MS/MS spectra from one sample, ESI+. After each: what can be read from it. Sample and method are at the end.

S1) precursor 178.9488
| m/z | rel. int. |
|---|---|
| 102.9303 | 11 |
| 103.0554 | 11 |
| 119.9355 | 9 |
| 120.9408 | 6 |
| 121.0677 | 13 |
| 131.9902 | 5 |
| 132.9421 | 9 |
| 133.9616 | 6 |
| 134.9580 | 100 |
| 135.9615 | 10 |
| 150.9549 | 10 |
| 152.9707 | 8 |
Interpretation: Likely inorganic or metal-containing ion. Elutes at 1.0 min.

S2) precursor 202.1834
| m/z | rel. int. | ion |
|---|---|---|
| 102.0920 | 100 | C5H12NO+ |
| 103.0956 | 8 |  |
| 117.9361 | 2 |  |
| 123.1179 | 7 | C9H15+ loss of C2H9NO2 |
| 128.9541 | 2 |  |
| 146.1201 | 4 |  |
| 202.1835 | 72 | C11H24NO2+ (precursor) |
Interpretation: Likely 4-Hydroxy-1-(2-hydroxyethyl)-2,2,6,6-tetramethylpiperidine, CC1(C)CC(O)CC(C)(C)N1CCO (C11H23NO2, [M+H]+). Elutes at 2.2 min.
Ranked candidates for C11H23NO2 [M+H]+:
4-Hydroxy-1-(2-hydroxyethyl)-2,2,6,6-tetramethylpiperidine, CC1(C)CC(O)CC(C)(C)N1CCO (71%)
1-(2-hydroxyethyl)-2,2,5,6-tetramethylpiperidin-4-ol, CC1C(O)CC(C)(C)N(CCO)C1C (3%)
other (26%)

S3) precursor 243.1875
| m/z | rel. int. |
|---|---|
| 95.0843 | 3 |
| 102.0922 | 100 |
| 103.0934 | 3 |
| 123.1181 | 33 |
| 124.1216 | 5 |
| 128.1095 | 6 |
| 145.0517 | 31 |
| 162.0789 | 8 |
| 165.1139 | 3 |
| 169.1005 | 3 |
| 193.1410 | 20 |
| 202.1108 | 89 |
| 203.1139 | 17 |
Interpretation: Low-mass fragments fit 123.1181 C9H15+. Elutes at 2.3 min.

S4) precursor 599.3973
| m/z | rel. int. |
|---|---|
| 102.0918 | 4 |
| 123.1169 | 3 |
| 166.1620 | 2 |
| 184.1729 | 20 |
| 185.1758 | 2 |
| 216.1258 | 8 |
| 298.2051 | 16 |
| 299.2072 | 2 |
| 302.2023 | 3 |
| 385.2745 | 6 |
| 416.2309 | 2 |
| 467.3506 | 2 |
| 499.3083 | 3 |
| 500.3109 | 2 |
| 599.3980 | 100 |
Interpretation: Mass differences fit C5H8O4 to 467.3506. Low-mass fragments fit 166.1620 C11H20N+. Elutes at 2.8 min.

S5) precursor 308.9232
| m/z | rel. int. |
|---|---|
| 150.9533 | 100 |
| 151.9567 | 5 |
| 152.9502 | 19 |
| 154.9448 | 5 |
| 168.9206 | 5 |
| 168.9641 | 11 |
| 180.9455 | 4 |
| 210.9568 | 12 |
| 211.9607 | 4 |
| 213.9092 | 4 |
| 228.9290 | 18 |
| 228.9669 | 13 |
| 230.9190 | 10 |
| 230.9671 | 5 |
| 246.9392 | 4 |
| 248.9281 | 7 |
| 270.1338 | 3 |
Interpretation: Likely inorganic or metal-containing ion. Elutes at 3.5 min.

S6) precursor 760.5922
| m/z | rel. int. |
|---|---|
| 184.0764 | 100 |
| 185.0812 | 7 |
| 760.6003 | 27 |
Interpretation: Probably PC 34:1, C42H82NO8P, as [M+H]+. Elutes at 14.7 min.

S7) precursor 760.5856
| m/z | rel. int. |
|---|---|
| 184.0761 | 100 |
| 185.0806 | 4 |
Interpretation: Ion C42H83NO8P+, likely [M+H]+ of C42H82NO8P; structure open. A better scan would help confirm this. Elutes at 14.8 min.

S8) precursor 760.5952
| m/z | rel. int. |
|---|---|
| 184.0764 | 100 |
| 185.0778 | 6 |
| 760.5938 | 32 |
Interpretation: Ion C42H83NO8P+, likely [M+H]+ of C42H82NO8P; structure open. A better scan would help confirm this. Elutes at 15.6 min.

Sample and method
Sample origin: Desmonostoc sp.
MS platform: impact
Strain: Cc2 (strain 142)
Fraction: BA6
Study: Fractionation of strain 142 and 5
